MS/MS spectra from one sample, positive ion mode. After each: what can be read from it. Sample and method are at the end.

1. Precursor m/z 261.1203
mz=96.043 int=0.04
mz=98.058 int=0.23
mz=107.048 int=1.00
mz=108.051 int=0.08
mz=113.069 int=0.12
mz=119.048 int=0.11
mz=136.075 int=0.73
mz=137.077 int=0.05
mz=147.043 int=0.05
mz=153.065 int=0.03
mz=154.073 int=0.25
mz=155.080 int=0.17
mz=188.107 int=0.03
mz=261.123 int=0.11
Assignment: Likely cyclo(tyrosyl-prolyl), O=C1NC(Cc2ccc(O)cc2)C(=O)N2CCCC12 or a close isomer (C14H16N2O3, [M+H]+). It comes off at 1.8 min.
Ranked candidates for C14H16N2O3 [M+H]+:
  87% cyclo(tyrosyl-prolyl), O=C1NC(Cc2ccc(O)cc2)C(=O)N2CCCC12
  4% O=C1NC2CCCN(C2=O)C1Cc1ccc(O)cc1
  9% none of these
Peaks:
  m/z 261.123 C14H17N2O3+ precursor
  m/z 155.080 C7H11N2O2+
  m/z 147.043 C9H7O2+
  m/z 136.075 C8H10NO+
  m/z 119.048 C8H7O+
  m/z 113.069 C5H9N2O+
  m/z 107.048 C7H7O+
  m/z 98.058 C5H8NO+

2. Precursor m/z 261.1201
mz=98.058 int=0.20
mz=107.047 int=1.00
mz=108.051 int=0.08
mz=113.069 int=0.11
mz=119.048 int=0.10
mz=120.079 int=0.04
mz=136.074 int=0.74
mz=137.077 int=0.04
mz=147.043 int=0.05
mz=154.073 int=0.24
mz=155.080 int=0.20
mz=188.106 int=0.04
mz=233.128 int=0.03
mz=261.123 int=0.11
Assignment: Likely cyclo(tyrosyl-prolyl), O=C1NC(Cc2ccc(O)cc2)C(=O)N2CCCC12 or a close isomer (C14H16N2O3, [M+H]+). It comes off at 2.1 min.
Ranked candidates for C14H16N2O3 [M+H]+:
  87% cyclo(tyrosyl-prolyl), O=C1NC(Cc2ccc(O)cc2)C(=O)N2CCCC12
  4% O=C1NC2CCCN(C2=O)C1Cc1ccc(O)cc1
  9% none of these
Peaks:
  m/z 261.123 C14H17N2O3+ precursor
  m/z 155.080 C7H11N2O2+
  m/z 147.043 C9H7O2+
  m/z 136.074 C8H10NO+
  m/z 120.079 C8H10N+
  m/z 119.048 C8H7O+
  m/z 113.069 C5H9N2O+
  m/z 107.047 C7H7O+
  m/z 98.058 C5H8NO+

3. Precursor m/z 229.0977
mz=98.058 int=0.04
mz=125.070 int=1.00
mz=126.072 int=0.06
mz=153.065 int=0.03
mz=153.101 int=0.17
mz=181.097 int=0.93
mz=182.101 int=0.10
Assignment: Tentatively cyclo(methionylpropyl), CSCCC1NC(=O)C2CCCN2C1=O or a related isomer (C10H16N2O2S, [M+H]+). It comes off at 3.2 min.
Ranked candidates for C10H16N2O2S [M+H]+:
  59% cyclo(methionylpropyl), CSCCC1NC(=O)C2CCCN2C1=O
  41% none of these
Peaks:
  m/z 181.097 C9H13N2O2+
  m/z 153.101 C8H13N2O+
  m/z 125.070 C6H9N2O+

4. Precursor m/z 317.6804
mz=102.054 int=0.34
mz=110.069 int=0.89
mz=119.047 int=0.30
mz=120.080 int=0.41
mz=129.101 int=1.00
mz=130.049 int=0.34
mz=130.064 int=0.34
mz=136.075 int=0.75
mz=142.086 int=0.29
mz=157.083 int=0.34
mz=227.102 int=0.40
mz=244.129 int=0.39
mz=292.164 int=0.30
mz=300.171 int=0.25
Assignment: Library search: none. No formula scored well. Fragments with one fitting formula: 102.054 C4H8NO2+. It comes off at 3.2 min.

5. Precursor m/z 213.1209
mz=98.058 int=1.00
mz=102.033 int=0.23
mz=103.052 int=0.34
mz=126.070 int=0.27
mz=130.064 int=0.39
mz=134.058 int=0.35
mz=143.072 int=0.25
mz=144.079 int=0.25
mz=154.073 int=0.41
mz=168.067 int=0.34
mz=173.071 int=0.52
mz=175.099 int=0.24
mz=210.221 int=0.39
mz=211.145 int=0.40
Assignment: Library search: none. No formula scored well. It comes off at 3.2 min.

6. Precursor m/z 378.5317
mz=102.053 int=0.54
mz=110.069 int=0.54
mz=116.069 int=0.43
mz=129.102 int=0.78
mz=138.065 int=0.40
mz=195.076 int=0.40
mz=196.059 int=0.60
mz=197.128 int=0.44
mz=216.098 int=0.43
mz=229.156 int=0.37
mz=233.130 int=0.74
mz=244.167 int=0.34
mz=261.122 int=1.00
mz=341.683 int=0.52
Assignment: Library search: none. No formula scored well. Fragments with one fitting formula: 116.069 C5H10NO2+, 102.053 C4H8NO2+. It comes off at 3.3 min.

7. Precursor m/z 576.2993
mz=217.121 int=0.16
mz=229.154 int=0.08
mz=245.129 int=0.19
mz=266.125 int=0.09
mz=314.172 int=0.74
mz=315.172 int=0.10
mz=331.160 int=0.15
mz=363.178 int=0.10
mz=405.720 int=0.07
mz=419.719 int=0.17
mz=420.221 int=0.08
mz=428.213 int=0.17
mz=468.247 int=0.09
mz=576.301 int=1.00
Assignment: Likely formula C28H41N5O8 ([M+H]+, ion C28H42N5O8+). A better scan would help confirm this. It comes off at 3.4 min.
Peaks:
  m/z 576.301 C28H42N5O8+ precursor
  m/z 468.247 C26H34N3O5+
  m/z 363.178 C20H27O6+
  m/z 217.121 C14H17O2+

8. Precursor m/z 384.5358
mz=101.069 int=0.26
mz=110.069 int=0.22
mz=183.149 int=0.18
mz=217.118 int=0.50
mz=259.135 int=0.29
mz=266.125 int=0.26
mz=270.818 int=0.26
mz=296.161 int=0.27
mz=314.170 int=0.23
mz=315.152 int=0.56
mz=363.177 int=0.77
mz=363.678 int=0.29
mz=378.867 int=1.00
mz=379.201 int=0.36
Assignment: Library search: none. No formula scored well. Fragments with one fitting formula: 101.069 C4H9N2O+. It comes off at 3.4 min.

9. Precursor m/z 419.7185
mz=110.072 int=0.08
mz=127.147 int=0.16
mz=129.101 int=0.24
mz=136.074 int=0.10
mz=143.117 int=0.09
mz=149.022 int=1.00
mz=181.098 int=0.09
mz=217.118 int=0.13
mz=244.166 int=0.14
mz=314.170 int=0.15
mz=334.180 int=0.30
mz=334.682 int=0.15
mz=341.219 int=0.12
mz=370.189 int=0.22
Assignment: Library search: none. No formula scored well. Fragments with one fitting formula: 127.147 C9H19+. It comes off at 3.4 min.

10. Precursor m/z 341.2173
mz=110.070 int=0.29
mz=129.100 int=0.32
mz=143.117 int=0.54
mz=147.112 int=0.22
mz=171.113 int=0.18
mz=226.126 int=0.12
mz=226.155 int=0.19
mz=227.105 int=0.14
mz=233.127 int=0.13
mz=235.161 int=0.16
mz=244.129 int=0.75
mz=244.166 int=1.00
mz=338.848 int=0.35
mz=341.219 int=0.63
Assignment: Tentative composition C16H29N4O4+. It comes off at 3.5 min.
Ranked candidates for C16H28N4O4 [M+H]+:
  8% Pro-Lys-Pro, NCCCCC(NC(=O)C1CCCN1)C(=O)N1CCCC1C(=O)O
  3% prolylprolyllysine, NCCCCC(NC(=O)C1CCCN1C(=O)C1CCCN1)C(=O)O
  89% none of these
Peaks:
  m/z 341.219 C16H29N4O4+ precursor
  m/z 235.161 C10H23N2O4+
  m/z 233.127 C13H17N2O2+
  m/z 147.112 C6H15N2O2+
  m/z 143.117 C7H15N2O+
  m/z 129.100 C6H13N2O+
  m/z 110.070 C5H8N3+

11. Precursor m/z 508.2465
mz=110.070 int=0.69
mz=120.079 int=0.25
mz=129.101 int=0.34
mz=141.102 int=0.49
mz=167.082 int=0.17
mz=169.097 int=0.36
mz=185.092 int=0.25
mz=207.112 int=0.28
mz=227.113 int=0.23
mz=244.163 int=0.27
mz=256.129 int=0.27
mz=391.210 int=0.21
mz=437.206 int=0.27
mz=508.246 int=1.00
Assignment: Likely formula C22H33N7O7 ([M+H]+, ion C22H34N7O7+). Likely class: Polypeptides. A better scan would help confirm this. It comes off at 3.5 min.
Ranked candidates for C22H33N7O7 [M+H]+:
  17% CCC(C)C(NC(=O)CNC(=O)C1CCC(=O)N1)C(=O)NC(Cc1cnc[nH]1)C(=O)NC(C)C(=O)O (in silico)
  83% none of these
Peaks:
  m/z 508.246 C22H34N7O7+ precursor
  m/z 437.206 C19H29N6O6+
  m/z 391.210 C16H31N4O7+
  m/z 244.163 C11H22N3O3+
  m/z 207.112 C11H15N2O2+
  m/z 169.097 C8H13N2O2+
  m/z 167.082 C13H11+
  m/z 141.102 C7H13N2O+
  m/z 129.101 C6H13N2O+
  m/z 120.079 C8H10N+
  m/z 110.070 C5H8N3+

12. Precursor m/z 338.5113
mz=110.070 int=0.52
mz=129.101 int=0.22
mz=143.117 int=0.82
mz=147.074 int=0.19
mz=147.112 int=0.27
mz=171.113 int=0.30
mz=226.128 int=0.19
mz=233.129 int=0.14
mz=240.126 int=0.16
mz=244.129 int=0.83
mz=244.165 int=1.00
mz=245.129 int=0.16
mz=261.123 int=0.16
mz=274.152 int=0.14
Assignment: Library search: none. No formula scored well. It comes off at 3.5 min.

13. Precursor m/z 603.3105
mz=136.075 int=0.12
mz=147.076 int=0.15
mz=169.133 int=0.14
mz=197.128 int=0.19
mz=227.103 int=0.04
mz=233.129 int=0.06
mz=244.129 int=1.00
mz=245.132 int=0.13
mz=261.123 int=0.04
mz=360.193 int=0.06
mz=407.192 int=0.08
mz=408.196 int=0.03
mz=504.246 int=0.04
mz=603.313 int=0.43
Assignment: Likely CC(C)C(N)C(=O)N1CCCC1C(=O)NC(Cc1ccc(O)cc1)C(=O)N1CCCC1C(=O)NC(CCC(N)=O)C(=O)O or a close isomer (C29H42N6O8, [M+H]+). Likely class: Polypeptides. It comes off at 3.5 min.
Ranked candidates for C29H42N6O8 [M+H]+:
  78% CC(C)C(N)C(=O)N1CCCC1C(=O)NC(Cc1ccc(O)cc1)C(=O)N1CCCC1C(=O)NC(CCC(N)=O)C(=O)O
  22% none of these
Peaks:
  m/z 603.313 C29H43N6O8+ precursor
  m/z 504.246 C24H34N5O7+
  m/z 360.193 C24H26NO2+
  m/z 233.129 C18H17+
  m/z 197.128 C10H17N2O2+
  m/z 169.133 C9H17N2O+
  m/z 147.076 C5H11N2O3+
  m/z 136.075 C8H10NO+

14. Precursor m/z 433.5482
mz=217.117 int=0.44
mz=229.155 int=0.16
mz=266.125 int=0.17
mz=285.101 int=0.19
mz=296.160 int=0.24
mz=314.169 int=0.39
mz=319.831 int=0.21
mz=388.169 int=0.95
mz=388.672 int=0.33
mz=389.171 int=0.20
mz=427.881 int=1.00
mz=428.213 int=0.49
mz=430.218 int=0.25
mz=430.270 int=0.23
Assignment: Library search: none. No formula scored well. It comes off at 3.5 min.

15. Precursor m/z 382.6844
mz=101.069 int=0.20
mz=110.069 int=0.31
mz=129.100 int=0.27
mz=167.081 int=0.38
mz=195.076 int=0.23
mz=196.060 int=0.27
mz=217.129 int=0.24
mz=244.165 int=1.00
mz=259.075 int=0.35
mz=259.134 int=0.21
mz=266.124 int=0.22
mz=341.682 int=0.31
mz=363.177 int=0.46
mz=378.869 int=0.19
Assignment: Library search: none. No formula scored well. Fragments with one fitting formula: 101.069 C4H9N2O+. It comes off at 3.6 min.

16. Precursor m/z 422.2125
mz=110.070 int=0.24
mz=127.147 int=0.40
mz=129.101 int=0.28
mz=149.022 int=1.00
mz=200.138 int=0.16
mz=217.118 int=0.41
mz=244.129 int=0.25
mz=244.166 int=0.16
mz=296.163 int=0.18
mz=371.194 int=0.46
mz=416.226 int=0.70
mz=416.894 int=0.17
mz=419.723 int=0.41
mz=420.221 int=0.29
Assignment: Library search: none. No formula scored well. Fragments with one fitting formula: 127.147 C9H19+. It comes off at 3.7 min.

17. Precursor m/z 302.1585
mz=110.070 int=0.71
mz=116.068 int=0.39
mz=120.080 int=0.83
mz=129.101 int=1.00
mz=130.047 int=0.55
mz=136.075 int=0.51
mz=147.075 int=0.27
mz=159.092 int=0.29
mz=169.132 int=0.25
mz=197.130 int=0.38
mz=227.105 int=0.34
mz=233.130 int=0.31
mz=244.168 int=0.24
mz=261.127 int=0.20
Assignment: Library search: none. No formula scored well. Fragments with one fitting formula: 116.068 C5H10NO2+. It comes off at 3.7 min.

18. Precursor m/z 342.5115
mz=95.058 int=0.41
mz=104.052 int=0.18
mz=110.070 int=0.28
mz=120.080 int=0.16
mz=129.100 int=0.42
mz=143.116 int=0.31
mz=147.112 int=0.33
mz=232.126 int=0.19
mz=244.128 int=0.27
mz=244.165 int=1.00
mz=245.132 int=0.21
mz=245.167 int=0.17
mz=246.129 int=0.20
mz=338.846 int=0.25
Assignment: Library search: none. No formula scored well. It comes off at 3.7 min.

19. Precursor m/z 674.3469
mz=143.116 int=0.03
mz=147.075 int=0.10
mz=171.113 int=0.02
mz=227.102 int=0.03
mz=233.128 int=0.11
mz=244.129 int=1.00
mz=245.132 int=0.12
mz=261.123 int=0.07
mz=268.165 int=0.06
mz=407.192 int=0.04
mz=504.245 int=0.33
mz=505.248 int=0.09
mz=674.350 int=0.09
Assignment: Tentatively CC(N)C(=O)NC(C(=O)N1CCCC1C(=O)NC(Cc1ccc(O)cc1)C(=O)N1CCCC1C(=O)NC(CCC(N)=O)C(=O)O)C(C)C or a related isomer (C32H47N7O9, [M+H]+). It comes off at 3.8 min.
Ranked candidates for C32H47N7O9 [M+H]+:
  51% CC(N)C(=O)NC(C(=O)N1CCCC1C(=O)NC(Cc1ccc(O)cc1)C(=O)N1CCCC1C(=O)NC(CCC(N)=O)C(=O)O)C(C)C
  49% none of these
Peaks:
  m/z 674.350 C32H48N7O9+ precursor
  m/z 147.075 C5H11N2O3+

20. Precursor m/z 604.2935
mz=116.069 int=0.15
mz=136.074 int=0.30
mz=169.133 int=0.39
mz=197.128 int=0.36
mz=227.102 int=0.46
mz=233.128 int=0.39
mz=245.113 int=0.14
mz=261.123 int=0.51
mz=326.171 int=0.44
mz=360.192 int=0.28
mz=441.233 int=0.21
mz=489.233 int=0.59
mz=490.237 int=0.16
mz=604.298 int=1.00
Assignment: Likely beta-casochemotide-1, CC(C)C(NC(=O)C1CCCN1C(=O)C(N)Cc1ccc(O)cc1)C(=O)NC(CCC(=O)O)C(=O)N1CCCC1C(=O)O or a close isomer (C29H41N5O9, [M+H]+). It comes off at 3.9 min.
Ranked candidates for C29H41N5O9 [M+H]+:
  74% beta-casochemotide-1, CC(C)C(NC(=O)C1CCCN1C(=O)C(N)Cc1ccc(O)cc1)C(=O)NC(CCC(=O)O)C(=O)N1CCCC1C(=O)O
  26% none of these
Peaks:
  m/z 604.298 C29H42N5O9+ precursor
  m/z 489.233 C24H33N4O7+
  m/z 197.128 C10H17N2O2+
  m/z 169.133 C9H17N2O+
  m/z 136.074 C8H10NO+
  m/z 116.069 C5H10NO2+

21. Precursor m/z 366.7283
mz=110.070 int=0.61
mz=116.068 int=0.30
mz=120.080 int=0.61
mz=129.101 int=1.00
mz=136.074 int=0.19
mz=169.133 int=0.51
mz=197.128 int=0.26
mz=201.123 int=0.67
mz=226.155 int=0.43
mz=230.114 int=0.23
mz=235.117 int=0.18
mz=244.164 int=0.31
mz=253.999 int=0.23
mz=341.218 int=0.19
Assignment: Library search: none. No formula scored well. Fragments with one fitting formula: 116.068 C5H10NO2+. It comes off at 4.0 min.

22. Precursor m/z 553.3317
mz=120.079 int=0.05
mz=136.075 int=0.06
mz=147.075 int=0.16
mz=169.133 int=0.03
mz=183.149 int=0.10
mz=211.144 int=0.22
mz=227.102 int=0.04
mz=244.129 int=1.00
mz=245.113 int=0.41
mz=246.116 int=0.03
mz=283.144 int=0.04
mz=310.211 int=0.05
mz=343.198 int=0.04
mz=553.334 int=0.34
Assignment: Tentatively CC(C)CC(N)C(=O)N1CCCC1C(=O)NC(C(=O)N1CCCC1C(=O)NC(CCC(N)=O)C(=O)O)C(C)C or a related isomer (C26H44N6O7, [M+H]+). It comes off at 4.0 min.
Ranked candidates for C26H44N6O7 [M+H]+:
  58% CC(C)CC(N)C(=O)N1CCCC1C(=O)NC(C(=O)N1CCCC1C(=O)NC(CCC(N)=O)C(=O)O)C(C)C
  5% CCC(C)C(N)C(=O)N1CCCC1C(=O)NC(C(=O)N1CCCC1C(=O)NC(CCC(N)=O)C(=O)O)C(C)C (in silico)
  37% none of these
Peaks:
  m/z 553.334 C26H45N6O7+ precursor
  m/z 183.149 C10H19N2O+
  m/z 147.075 C5H11N2O3+
  m/z 136.075 C8H10NO+
  m/z 120.079 C8H10N+

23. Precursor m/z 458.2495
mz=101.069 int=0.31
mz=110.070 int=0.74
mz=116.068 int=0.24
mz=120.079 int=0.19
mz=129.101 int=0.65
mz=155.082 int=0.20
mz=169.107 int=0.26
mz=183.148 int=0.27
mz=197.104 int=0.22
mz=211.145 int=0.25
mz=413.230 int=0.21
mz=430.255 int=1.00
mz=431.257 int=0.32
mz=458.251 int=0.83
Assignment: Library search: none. No formula scored well. Neutral losses: CO to 430.255, CH3NO to 413.230. Fragments with one fitting formula: 116.068 C5H10NO2+, 101.069 C4H9N2O+. It comes off at 4.1 min.

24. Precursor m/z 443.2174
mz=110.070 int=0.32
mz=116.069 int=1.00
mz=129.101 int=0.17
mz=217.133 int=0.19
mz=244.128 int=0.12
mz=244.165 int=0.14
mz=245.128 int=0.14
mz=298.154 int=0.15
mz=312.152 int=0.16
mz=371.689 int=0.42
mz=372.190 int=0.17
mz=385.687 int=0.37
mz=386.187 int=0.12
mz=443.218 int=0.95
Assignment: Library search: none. No formula scored well. Fragments with one fitting formula: 116.069 C5H10NO2+. It comes off at 4.3 min.

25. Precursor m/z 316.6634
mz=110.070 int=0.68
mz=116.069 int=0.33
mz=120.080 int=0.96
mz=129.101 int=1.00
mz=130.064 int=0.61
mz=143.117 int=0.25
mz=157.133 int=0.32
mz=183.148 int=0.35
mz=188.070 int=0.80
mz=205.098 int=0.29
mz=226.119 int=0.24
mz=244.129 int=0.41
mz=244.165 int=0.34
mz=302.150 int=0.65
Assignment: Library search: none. No formula scored well. Fragments with one fitting formula: 116.069 C5H10NO2+. It comes off at 4.3 min.

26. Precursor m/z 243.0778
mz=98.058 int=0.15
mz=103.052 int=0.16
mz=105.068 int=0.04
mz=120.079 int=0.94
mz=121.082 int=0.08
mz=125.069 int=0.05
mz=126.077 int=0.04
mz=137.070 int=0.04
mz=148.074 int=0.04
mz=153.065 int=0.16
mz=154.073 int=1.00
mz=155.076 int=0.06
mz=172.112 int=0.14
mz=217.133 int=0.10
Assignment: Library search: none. Candidate ion formulas, none certain: C10H15N2O3S+ 0.26. It comes off at 4.4 min.

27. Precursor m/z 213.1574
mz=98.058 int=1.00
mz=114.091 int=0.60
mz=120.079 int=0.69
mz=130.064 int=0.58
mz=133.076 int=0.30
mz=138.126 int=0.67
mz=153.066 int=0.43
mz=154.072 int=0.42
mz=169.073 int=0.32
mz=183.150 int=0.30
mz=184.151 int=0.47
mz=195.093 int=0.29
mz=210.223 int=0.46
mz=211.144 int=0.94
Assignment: Tentative composition C11H21N2O2+. A better scan would help confirm this. It comes off at 4.4 min.

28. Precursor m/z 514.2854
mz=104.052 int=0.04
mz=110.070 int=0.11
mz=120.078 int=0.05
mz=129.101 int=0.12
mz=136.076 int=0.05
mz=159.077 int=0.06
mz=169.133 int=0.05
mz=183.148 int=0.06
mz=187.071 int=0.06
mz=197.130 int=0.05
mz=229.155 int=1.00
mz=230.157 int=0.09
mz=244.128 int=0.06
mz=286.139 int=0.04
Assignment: Tentative composition C23H40N5O8+. It comes off at 4.5 min.
Peaks:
  m/z 286.139 C12H20N3O5+
  m/z 197.130 C15H17+
  m/z 187.071 C7H11N2O4+
  m/z 183.148 C10H19N2O+
  m/z 169.133 C9H17N2O+
  m/z 136.076 C8H10NO+
  m/z 129.101 C6H13N2O+
  m/z 120.078 C8H10N+
  m/z 110.070 C5H8N3+

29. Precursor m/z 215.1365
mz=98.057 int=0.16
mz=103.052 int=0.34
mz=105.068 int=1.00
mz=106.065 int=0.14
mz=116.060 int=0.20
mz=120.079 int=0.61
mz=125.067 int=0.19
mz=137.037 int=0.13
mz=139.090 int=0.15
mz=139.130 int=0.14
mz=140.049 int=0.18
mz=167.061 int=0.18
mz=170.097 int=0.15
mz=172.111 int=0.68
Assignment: Tentative composition C10H19N2O3+. May be an in-source fragment. Much of the strong signal is not assigned to this ion. It comes off at 4.6 min.

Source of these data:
Listed for the study as a whole: Xenorhabdus, Photorhabdus
MS platform: impact
Preparation in this study: Bacterial culture extracts analysed by UPLC-HRMS on a Bruker impact QTOF instrument.
Dataset: Xenorhabdus Photorhabdus GoetheUni
Tags: Xenorhabdus, Photorhabus
